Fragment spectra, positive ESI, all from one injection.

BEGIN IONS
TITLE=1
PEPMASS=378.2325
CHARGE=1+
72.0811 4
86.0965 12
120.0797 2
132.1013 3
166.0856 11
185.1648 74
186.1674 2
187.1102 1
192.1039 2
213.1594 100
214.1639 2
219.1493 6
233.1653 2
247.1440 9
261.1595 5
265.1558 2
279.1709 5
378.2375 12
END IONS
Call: By mass alone: 86.0965 C5H12N+. No confident formula. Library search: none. Elutes at 3.4 min.

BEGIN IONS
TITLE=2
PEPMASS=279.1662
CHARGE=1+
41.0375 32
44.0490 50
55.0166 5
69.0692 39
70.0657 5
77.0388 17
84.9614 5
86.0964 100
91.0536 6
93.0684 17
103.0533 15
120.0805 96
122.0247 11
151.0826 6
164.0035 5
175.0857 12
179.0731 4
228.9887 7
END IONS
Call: By mass alone: 86.0964 C5H12N+, 77.0388 C6H5+, 70.0657 C4H8N+, 69.0692 C5H9+, 44.0490 C2H6N+, 41.0375 C3H5+. Possible markers: 86.0964 (leucine or isoleucine immonium). No confident formula. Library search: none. Elutes at 3.4 min.

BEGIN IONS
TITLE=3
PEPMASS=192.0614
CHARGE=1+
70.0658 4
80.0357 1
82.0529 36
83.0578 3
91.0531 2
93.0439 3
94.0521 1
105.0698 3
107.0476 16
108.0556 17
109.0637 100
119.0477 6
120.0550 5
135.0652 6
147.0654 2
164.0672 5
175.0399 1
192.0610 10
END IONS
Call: Ranked ion formulas (unconfirmed): C5H10N3O5+ 0.32. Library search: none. Elutes at 3.5 min.

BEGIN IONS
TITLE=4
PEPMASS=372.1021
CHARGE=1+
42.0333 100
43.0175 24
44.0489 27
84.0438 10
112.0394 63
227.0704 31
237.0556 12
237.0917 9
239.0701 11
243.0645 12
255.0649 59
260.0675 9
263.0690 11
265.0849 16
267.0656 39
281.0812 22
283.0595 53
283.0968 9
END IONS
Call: By mass alone: 112.0394 C5H6NO2+, 84.0438 C4H6NO+, 44.0489 C2H6N+, 43.0175 C2H3O+, 42.0333 C2H4N+. No confident formula. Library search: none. Elutes at 3.5 min.

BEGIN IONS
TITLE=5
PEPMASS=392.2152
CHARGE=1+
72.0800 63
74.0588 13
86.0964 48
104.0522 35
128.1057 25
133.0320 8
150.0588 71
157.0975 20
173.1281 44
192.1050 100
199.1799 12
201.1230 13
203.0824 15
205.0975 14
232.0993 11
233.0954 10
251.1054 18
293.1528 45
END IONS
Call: By mass alone: 86.0964 C5H12N+, 72.0800 C4H10N+. Possible markers: 86.0964 (leucine or isoleucine immonium). No confident formula. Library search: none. Elutes at 3.6 min.

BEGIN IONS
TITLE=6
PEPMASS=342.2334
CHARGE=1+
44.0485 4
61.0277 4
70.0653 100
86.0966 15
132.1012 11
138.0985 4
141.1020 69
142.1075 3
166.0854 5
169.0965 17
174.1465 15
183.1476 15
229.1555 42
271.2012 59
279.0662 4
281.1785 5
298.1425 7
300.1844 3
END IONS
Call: By mass alone: 86.0966 C5H12N+, 70.0653 C4H8N+. Possible markers: 70.0653 (proline immonium). No confident formula. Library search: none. Elutes at 3.6 min.

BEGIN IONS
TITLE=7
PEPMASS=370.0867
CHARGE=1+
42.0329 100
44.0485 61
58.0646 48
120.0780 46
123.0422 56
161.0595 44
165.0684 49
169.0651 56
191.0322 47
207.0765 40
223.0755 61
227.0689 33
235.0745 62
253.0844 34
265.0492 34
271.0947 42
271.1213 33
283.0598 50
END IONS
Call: By mass alone: 58.0646 C3H8N+, 44.0485 C2H6N+, 42.0329 C2H4N+. No confident formula. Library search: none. Elutes at 3.6 min.

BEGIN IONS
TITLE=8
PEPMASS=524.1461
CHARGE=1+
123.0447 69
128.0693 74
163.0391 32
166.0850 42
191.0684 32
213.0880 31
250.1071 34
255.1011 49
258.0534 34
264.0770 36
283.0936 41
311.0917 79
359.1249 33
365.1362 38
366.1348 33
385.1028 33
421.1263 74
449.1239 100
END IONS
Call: By mass alone: 123.0447 C7H7O2+. No confident formula. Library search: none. Elutes at 3.6 min.

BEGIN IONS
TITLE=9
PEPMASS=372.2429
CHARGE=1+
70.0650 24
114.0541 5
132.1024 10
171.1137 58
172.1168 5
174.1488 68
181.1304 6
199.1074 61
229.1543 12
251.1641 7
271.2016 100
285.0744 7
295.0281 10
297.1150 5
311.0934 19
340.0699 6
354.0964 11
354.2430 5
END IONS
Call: By mass alone: 132.1024 C6H14NO2+, 114.0541 C5H8NO2+, 70.0650 C4H8N+. Possible markers: 70.0650 (proline immonium). No confident formula. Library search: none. Elutes at 3.6 min.

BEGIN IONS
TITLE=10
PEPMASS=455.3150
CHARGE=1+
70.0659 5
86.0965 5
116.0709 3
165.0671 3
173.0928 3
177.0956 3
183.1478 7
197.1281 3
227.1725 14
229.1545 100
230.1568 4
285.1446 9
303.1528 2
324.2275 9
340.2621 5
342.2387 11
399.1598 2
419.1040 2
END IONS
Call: By mass alone: 86.0965 C5H12N+, 70.0659 C4H8N+. No confident formula. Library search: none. Elutes at 3.6 min.

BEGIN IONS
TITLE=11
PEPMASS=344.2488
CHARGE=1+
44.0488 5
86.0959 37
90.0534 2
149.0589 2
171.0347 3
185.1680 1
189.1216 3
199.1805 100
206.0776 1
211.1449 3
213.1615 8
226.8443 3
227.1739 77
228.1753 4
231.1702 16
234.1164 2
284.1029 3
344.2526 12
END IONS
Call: By mass alone: 86.0959 C5H12N+, 44.0488 C2H6N+. Possible markers: 86.0959 (leucine or isoleucine immonium). No confident formula. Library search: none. Elutes at 3.7 min.

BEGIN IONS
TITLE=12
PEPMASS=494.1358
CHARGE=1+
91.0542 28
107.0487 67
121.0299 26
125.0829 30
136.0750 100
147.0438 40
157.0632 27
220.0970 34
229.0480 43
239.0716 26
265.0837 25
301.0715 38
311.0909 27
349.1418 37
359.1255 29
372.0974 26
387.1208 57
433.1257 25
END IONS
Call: By mass alone: 91.0542 C7H7+. Possible markers: 91.0542 (benzyl or tropylium). No confident formula. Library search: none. Elutes at 3.7 min.

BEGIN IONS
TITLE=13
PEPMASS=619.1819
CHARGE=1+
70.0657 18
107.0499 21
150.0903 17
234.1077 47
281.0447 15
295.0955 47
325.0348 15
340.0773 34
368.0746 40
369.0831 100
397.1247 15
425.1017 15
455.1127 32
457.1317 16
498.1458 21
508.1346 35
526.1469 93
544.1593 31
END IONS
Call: Losses from the precursor: C6H10O5 to 457.1317. By mass alone: 107.0499 C7H7O+, 70.0657 C4H8N+. Possible markers: 70.0657 (proline immonium). No confident formula. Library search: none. Elutes at 3.7 min.

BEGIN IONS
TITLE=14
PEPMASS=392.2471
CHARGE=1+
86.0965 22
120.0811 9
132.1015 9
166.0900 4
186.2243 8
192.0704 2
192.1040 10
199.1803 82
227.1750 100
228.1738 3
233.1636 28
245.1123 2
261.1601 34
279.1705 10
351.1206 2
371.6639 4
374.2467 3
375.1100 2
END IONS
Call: By mass alone: 120.0811 C8H10N+, 86.0965 C5H12N+. Possible markers: 86.0965 (leucine or isoleucine immonium). No confident formula. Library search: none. Elutes at 3.7 min.

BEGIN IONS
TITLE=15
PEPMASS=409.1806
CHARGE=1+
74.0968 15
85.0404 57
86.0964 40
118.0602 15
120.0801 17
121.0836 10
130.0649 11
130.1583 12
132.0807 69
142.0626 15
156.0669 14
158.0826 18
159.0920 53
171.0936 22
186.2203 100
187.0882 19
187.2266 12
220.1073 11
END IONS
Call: By mass alone: 132.0807 C9H10N+, 130.1583 C8H20N+, 130.0649 C9H8N+, 120.0801 C8H10N+, 86.0964 C5H12N+, 85.0404 C3H5N2O+, 74.0968 C4H12N+. Possible markers: 120.0801 (phenylalanine immonium), 86.0964 (leucine or isoleucine immonium). No confident formula. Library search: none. Elutes at 3.7 min.

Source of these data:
Source: Penicillium atrosanguineum
Mass spectrometer: 6545 Q-TOF LC/MS
Preparation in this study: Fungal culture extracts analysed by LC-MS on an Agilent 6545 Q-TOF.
Dataset: Phoenicin switch: Penicillium atrosanguineum on various growth media
